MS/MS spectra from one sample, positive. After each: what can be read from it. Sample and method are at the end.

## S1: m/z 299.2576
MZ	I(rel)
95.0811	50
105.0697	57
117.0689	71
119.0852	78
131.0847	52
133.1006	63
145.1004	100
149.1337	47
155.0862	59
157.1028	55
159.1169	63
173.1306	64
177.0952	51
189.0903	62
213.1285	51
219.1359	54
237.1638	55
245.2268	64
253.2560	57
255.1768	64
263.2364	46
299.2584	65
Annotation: Tentative composition C18H35O3+. It comes off at 4.5 min.

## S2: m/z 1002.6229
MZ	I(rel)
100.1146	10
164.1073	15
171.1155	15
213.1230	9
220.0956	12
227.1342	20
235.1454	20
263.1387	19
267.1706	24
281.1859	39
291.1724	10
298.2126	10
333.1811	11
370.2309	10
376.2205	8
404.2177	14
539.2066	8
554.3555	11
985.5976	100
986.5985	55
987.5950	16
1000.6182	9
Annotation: Tentative composition C50H84N9O12+. Class: Peptidomimetics. Estimated probability 0.65. It comes off at 4.6 min.
Fragment ions: 164.1073 C10H14NO+ | 171.1155 C13H15+ | 213.1230 C10H17N2O3+ | 220.0956 C12H14NO3+ | 227.1342 C6H19N4O5+ | 235.1454 C13H19N2O2+ | 263.1387 C14H19N2O3+ | 267.1706 C14H23N2O3+ | 281.1859 C15H25N2O3+ | 298.2126 C15H28N3O3+ | 985.5976 C50H81N8O12+ loss of NH3 | 986.5985 C50H82N8O12+• | 987.5950 C49H81N9O12+•
Possible structures for C50H80N8O12 [M+NH4]+ (probability): Majusculamide C, CCC(C)C1OC(=O)C(C)C(CC)NC(=O)C(C)NC(=O)C(C)(C)C(=O)C(C)NC(=O)C(Cc2ccc(OC)cc2)N(C)C(=O)C(C(C)C)N(C)C(=O)CNC(=O)C(C(C)CC)N(C)C(=O)CNC1=O (0.20) | CCC(C)C1OC(=O)C(C)C(CC)NC(=O)C(C)NC(=O)C(C)(C)C(=O)C(C)NC(=O)C(Cc2ccc(OC)cc2)N(C)C(=O)C(C(C)C)N(C)C(=O)CNC(=O)C(CC(C)C)N(C)C(=O)CNC1=O (0.18) | C=C1OC(C(C)CC)C(=O)NCC(=O)N(C)C(CC(C)C)C(=O)NCC(=O)N(C)C(C(C)C)C(=O)N(C)C(Cc2ccc(OC)cc2)C(=O)NC(C)C(=O)C(C)(C)C(=O)NC(C)C(=O)NC(CC)C1O (0.15) | not listed (0.47)

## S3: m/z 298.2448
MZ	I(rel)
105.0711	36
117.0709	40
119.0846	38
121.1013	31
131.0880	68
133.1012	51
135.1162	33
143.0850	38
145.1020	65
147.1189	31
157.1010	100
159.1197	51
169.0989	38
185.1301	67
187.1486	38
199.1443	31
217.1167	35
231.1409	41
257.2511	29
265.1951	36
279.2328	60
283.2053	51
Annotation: Not annotated. It comes off at 4.7 min.

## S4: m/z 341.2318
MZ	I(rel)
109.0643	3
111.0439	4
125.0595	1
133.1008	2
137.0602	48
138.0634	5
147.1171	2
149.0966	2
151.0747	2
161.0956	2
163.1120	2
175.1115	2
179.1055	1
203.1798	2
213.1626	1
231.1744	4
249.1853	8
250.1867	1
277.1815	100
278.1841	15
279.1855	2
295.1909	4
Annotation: Ion C19H33O5+, likely [M+H]+ of C19H32O5; structure open. It comes off at 4.9 min.

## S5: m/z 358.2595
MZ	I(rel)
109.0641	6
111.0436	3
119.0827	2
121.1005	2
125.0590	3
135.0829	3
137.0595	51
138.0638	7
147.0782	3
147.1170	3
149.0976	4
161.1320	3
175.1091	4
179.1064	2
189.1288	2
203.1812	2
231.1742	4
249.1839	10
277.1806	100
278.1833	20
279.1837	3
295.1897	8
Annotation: Tentatively COC(=O)CCCCCCCCCCC1(OC)OC(=O)C(C)=C1C or a related isomer (C19H32O5, [M+NH4]+). Estimated probability 0.57. It comes off at 4.9 min.
Fragment ions: 109.0641 C7H9O+ | 137.0595 C8H9O2+ | 231.1742 C16H23O+ | 249.1839 C16H25O2+ | 277.1806 C17H25O3+ loss of C2H11NO2 | 295.1897 C17H27O4+ loss of C2H9NO
Possible structures for C19H32O5 [M+NH4]+ (probability): COC(=O)CCCCCCCCCCC1(OC)OC(=O)C(C)=C1C (0.57) | COC1(OC)CC(=O)C(CCCCCCCCCCO)=C(C)C1=O (0.04) | not listed (0.39)

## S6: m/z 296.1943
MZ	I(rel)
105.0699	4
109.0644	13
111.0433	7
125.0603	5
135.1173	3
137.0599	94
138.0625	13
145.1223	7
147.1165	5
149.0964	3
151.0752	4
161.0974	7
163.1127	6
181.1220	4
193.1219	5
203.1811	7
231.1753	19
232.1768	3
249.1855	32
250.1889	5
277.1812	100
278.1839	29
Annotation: Not annotated. It comes off at 5.0 min.

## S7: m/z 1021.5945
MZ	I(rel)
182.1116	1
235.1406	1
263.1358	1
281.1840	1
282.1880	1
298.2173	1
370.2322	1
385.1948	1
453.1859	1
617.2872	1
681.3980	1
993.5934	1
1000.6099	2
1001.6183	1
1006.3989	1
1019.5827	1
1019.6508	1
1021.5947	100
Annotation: The ion is C51H82N8NaO12+. Class: Peptidomimetics. This ion alone may not settle the call. Estimated probability 0.97. It comes off at 5.1 min.
Fragment ions: 298.2173 C20H28NO+ | 993.5934 C50H82N8NaO11+ loss of CO | 1021.5947 C51H82N8NaO12+ precursor

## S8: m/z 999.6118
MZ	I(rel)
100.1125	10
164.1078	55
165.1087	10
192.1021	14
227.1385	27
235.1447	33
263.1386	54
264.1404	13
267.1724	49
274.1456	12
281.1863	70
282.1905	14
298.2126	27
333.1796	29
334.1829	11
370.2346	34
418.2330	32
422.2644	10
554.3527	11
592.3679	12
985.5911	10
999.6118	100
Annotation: Tentatively Lyngbyastatin 1, CCC(C)C1OC(=O)C(C)C(CC)NC(=O)C(C)N(C)C(=O)C(C)(C)C(=O)C(C)NC(=O)C(Cc2ccc(OC)cc2)N(C)C(=O)C(C(C)C)N(C)C(=O)CNC(=O)C(CC(C)C)N(C)C(=O)CNC1=O or a related isomer (C51H82N8O12, [M+H]+). Class: Peptidomimetics. Estimated probability 0.52. It comes off at 5.1 min.
Fragment ions: 100.1125 C6H14N+ | 164.1078 C10H14NO+ | 192.1021 C11H14NO2+ | 227.1385 C11H19N2O3+ | 235.1447 C13H19N2O2+ | 263.1386 C14H19N2O3+ | 281.1863 C15H25N2O3+ | 298.2126 C15H28N3O3+ | 985.5911 C50H81N8O12+ loss of CH2 | 999.6118 C51H83N8O12+ precursor
Possible structures for C51H82N8O12 [M+H]+ (probability): Lyngbyastatin 1, CCC(C)C1OC(=O)C(C)C(CC)NC(=O)C(C)N(C)C(=O)C(C)(C)C(=O)C(C)NC(=O)C(Cc2ccc(OC)cc2)N(C)C(=O)C(C(C)C)N(C)C(=O)CNC(=O)C(CC(C)C)N(C)C(=O)CNC1=O (0.10) | not listed (0.90)

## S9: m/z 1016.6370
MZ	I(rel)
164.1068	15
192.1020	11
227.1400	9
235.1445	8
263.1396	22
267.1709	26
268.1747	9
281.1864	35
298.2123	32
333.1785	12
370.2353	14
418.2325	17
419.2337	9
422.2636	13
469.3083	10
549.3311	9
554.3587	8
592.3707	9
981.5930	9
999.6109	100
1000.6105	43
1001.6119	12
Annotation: Tentatively Lyngbyastatin 1, CCC(C)C1OC(=O)C(C)C(CC)NC(=O)C(C)N(C)C(=O)C(C)(C)C(=O)C(C)NC(=O)C(Cc2ccc(OC)cc2)N(C)C(=O)C(C(C)C)N(C)C(=O)CNC(=O)C(CC(C)C)N(C)C(=O)CNC1=O or a related isomer (C51H82N8O12, [M+NH4]+). Class: Peptidomimetics. Estimated probability 0.52. It comes off at 5.2 min.
Fragment ions: 164.1068 C10H14NO+ | 192.1020 C11H14NO2+ | 227.1400 C11H19N2O3+ | 235.1445 C13H19N2O2+ | 263.1396 C14H19N2O3+ | 267.1709 C14H23N2O3+ | 281.1864 C15H25N2O3+ | 298.2123 C15H28N3O3+ | 999.6109 C51H83N8O12+ loss of NH3 | 1000.6105 C50H82N9O12+ loss of CH4
Possible structures for C51H82N8O12 [M+NH4]+ (probability): Lyngbyastatin 1, CCC(C)C1OC(=O)C(C)C(CC)NC(=O)C(C)N(C)C(=O)C(C)(C)C(=O)C(C)NC(=O)C(Cc2ccc(OC)cc2)N(C)C(=O)C(C(C)C)N(C)C(=O)CNC(=O)C(CC(C)C)N(C)C(=O)CNC1=O (0.10) | not listed (0.90)

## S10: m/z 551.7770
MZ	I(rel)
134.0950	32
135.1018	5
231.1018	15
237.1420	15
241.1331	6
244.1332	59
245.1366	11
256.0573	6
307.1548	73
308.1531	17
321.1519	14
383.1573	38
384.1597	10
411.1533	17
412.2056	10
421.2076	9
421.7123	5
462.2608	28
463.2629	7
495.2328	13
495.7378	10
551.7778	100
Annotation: By mass alone: 135.1018 C6H15O3+. It comes off at 5.5 min.

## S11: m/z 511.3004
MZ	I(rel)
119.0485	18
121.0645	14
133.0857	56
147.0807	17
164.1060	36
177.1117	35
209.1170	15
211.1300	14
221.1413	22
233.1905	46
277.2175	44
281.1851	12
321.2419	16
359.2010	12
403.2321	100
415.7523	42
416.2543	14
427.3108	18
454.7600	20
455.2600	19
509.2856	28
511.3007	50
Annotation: Candidate ion formulas, none certain: C26H43N2O8+ (81% of fragment height). It comes off at 5.5 min.

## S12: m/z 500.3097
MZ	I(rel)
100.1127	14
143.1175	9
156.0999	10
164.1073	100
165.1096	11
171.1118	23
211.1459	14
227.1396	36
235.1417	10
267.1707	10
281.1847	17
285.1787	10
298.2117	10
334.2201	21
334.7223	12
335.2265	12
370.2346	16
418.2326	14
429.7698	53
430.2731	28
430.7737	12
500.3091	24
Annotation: By mass alone: 164.1073 C10H14NO+, 100.1127 C6H14N+. It comes off at 5.7 min.

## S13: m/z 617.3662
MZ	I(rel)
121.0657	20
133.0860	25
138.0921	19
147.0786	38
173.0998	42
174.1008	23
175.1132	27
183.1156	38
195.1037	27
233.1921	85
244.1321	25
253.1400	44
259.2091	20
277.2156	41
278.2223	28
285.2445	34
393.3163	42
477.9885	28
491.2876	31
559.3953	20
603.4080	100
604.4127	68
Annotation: By mass alone: 138.0921 C8H12NO+, 121.0657 C8H9O+. It comes off at 5.8 min.

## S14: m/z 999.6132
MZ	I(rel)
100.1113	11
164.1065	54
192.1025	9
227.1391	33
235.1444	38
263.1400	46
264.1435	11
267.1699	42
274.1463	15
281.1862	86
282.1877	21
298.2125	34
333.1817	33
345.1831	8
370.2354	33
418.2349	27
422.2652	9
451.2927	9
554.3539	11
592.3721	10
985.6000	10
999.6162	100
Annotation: Tentatively Lyngbyastatin 1, CCC(C)C1OC(=O)C(C)C(CC)NC(=O)C(C)N(C)C(=O)C(C)(C)C(=O)C(C)NC(=O)C(Cc2ccc(OC)cc2)N(C)C(=O)C(C(C)C)N(C)C(=O)CNC(=O)C(CC(C)C)N(C)C(=O)CNC1=O or a related isomer (C51H82N8O12, [M+H]+). Class: Peptidomimetics. Estimated probability 0.52. It comes off at 5.9 min.
Fragment ions: 100.1113 C6H14N+ | 164.1065 C10H14NO+ | 192.1025 C11H14NO2+ | 227.1391 C11H19N2O3+ | 235.1444 C13H19N2O2+ | 263.1400 C14H19N2O3+ | 267.1699 C14H23N2O3+ | 281.1862 C15H25N2O3+ | 298.2125 C15H28N3O3+ | 985.6000 C50H81N8O12+ loss of CH2 | 999.6162 C51H83N8O12+ precursor
Possible structures for C51H82N8O12 [M+H]+ (probability): Lyngbyastatin 1, CCC(C)C1OC(=O)C(C)C(CC)NC(=O)C(C)N(C)C(=O)C(C)(C)C(=O)C(C)NC(=O)C(Cc2ccc(OC)cc2)N(C)C(=O)C(C(C)C)N(C)C(=O)CNC(=O)C(CC(C)C)N(C)C(=O)CNC1=O (0.10) | not listed (0.90)

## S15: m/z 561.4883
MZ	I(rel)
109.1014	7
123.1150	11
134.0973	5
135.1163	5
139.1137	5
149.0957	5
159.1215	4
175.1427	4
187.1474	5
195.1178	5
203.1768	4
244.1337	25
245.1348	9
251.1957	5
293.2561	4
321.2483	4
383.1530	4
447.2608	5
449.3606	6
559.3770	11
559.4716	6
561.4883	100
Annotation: Tentative composition C36H65O4+. This scan alone may not settle the call. It comes off at 5.9 min.

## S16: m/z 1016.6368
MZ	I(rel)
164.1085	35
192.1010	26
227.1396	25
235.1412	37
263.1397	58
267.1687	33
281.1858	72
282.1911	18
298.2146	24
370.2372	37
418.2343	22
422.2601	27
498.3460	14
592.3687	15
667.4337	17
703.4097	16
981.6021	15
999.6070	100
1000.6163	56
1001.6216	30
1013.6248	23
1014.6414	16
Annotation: Tentatively Lyngbyastatin 1, CCC(C)C1OC(=O)C(C)C(CC)NC(=O)C(C)N(C)C(=O)C(C)(C)C(=O)C(C)NC(=O)C(Cc2ccc(OC)cc2)N(C)C(=O)C(C(C)C)N(C)C(=O)CNC(=O)C(CC(C)C)N(C)C(=O)CNC1=O or a related isomer (C51H82N8O12, [M+NH4]+). Class: Peptidomimetics. Estimated probability 0.52. It comes off at 5.9 min.
Fragment ions: 192.1010 C11H14NO2+ | 227.1396 C11H19N2O3+ | 263.1397 C14H19N2O3+ | 281.1858 C15H25N2O3+ | 370.2372 C23H32NO3+ | 981.6021 C51H81N8O11+ loss of H2O + NH3 | 999.6070 C51H83N8O12+ loss of NH3 | 1000.6163 C51H84N8O12+•
Possible structures for C51H82N8O12 [M+NH4]+ (probability): Lyngbyastatin 1, CCC(C)C1OC(=O)C(C)C(CC)NC(=O)C(C)N(C)C(=O)C(C)(C)C(=O)C(C)NC(=O)C(Cc2ccc(OC)cc2)N(C)C(=O)C(C(C)C)N(C)C(=O)CNC(=O)C(CC(C)C)N(C)C(=O)CNC1=O (0.11) | not listed (0.89)

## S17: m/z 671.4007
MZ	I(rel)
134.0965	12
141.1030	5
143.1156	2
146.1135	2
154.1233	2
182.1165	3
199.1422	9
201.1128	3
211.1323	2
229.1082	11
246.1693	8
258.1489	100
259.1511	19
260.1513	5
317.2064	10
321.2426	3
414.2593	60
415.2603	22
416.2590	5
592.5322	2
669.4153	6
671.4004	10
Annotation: By mass alone: 141.1030 C7H13N2O+, 134.0965 C9H12N+. It comes off at 6.0 min.

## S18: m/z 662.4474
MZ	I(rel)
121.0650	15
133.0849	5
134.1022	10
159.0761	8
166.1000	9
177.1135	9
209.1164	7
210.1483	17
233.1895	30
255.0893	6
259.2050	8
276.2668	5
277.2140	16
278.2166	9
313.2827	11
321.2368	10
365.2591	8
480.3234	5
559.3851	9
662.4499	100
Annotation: By mass alone: 159.0761 C6H11N2O3+, 121.0650 C8H9O+. It comes off at 6.4 min.

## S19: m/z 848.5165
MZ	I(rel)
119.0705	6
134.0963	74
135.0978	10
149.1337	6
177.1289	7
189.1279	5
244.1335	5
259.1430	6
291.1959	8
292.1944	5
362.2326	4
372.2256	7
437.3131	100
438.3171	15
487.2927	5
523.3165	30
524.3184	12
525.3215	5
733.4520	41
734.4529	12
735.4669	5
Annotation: By mass alone: 134.0963 C9H12N+, 119.0705 C5H11O3+. It comes off at 6.6 min.

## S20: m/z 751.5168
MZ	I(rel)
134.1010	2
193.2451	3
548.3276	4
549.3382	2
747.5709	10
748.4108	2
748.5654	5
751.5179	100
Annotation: Tentative composition C37H76NaO13+. This ion alone may not settle the call. It comes off at 6.8 min.

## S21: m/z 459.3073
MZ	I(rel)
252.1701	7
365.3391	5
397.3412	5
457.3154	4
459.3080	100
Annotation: Tentative composition C23H48KO6+. This ion alone may not settle the call. It comes off at 7.2 min.

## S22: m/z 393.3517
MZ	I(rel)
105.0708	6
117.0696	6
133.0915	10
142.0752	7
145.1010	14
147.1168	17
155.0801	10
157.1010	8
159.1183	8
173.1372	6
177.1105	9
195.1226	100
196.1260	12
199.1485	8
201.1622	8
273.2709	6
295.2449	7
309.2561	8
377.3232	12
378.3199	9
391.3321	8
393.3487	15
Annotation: Tentative composition C29H45+. This ion alone may not settle the call. Some main peaks are unassigned, so the spectrum may be mixed. It comes off at 7.3 min.

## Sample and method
Sample origin: Cyanobacteria
Mass spectrometer: maXis
Data set: Cyanobacteria Plate 32 33 34
